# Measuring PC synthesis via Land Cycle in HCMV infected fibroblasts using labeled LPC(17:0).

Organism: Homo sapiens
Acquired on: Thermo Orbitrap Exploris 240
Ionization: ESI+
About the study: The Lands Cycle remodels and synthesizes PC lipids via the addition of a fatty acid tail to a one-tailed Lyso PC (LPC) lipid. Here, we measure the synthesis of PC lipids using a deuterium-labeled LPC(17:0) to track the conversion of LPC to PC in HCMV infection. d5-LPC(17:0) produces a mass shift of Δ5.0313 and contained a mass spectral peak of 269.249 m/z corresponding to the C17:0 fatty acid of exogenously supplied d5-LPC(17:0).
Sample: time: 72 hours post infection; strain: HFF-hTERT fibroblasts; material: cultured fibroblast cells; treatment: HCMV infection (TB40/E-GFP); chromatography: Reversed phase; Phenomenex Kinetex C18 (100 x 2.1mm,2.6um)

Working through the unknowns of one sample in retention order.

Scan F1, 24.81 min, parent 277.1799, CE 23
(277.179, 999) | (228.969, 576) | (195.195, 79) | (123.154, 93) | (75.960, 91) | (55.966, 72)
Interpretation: Ion formula probably C17H25O3+. This scan alone may not settle the call.

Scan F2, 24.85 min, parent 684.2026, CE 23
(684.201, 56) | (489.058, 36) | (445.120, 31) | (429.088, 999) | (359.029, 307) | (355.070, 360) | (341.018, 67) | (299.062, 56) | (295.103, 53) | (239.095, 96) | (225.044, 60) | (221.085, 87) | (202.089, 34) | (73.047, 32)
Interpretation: Likely siloxane background ion.

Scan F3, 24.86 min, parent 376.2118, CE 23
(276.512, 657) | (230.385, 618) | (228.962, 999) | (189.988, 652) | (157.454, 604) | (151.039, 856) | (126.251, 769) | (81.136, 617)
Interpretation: Ion formula probably C21H30NO5+. This scan alone may not settle the call. Much of the strong signal is not assigned to this ion.

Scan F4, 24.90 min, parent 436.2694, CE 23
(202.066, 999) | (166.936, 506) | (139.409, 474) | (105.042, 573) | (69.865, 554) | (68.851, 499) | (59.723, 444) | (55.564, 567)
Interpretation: Ion formula probably C24H38NO6+. This scan alone may not settle the call. Much of the strong signal is not assigned to this ion.

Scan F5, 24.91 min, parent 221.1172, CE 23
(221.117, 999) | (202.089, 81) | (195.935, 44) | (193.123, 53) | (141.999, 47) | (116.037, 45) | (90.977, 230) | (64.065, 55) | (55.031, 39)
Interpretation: Ion formula probably C13H17O3+. Possibly formed in the source.

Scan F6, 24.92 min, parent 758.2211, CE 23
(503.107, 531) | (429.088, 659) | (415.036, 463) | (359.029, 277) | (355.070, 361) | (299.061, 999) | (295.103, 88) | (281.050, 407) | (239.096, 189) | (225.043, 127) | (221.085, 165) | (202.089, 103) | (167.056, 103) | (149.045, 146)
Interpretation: Formula: undetermined. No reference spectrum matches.

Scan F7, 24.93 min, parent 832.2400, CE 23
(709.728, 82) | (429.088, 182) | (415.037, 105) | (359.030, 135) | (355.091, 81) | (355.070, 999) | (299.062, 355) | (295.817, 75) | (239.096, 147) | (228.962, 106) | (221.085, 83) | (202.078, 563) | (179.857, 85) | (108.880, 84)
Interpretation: Likely siloxane background ion.

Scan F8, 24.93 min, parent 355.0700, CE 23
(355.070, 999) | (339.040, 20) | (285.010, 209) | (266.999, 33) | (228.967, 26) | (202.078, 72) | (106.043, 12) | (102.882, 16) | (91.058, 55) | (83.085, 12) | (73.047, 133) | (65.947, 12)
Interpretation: Likely siloxane background ion.

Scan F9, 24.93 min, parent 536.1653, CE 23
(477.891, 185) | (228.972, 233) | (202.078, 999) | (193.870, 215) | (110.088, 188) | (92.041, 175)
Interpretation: Likely siloxane background ion. This scan alone may not settle the call.

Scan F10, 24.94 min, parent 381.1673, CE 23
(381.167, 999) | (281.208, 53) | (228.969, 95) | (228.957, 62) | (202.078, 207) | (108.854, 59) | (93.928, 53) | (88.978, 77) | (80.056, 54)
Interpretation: The ion is C21H26NaO5+. This scan alone may not settle the call.

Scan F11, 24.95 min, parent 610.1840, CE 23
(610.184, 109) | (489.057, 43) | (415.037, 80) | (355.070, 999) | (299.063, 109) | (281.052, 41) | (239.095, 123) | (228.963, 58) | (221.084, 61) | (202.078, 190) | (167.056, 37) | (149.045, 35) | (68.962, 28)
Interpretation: Likely siloxane background ion.

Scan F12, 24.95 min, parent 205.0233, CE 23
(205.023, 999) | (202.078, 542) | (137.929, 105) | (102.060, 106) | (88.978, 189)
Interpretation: Likely inorganic or metal-containing ion. This scan alone may not settle the call. The spectrum may be mixed.

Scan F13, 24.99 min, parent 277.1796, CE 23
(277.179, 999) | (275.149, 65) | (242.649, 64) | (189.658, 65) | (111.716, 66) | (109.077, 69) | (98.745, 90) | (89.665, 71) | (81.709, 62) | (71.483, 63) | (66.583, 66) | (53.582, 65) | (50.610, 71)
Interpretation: Ion formula probably C17H25O3+. This scan alone may not settle the call.

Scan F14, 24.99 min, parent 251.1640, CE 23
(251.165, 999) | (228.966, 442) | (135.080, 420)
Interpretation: Ion formula probably C15H23O3+.

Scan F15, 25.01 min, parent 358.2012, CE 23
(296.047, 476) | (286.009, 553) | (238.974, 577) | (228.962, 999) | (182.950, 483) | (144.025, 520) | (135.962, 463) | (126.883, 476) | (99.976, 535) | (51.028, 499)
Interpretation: Ion formula probably C21H28NO4+. This scan alone may not settle the call. Much of the strong signal is not assigned to this ion.
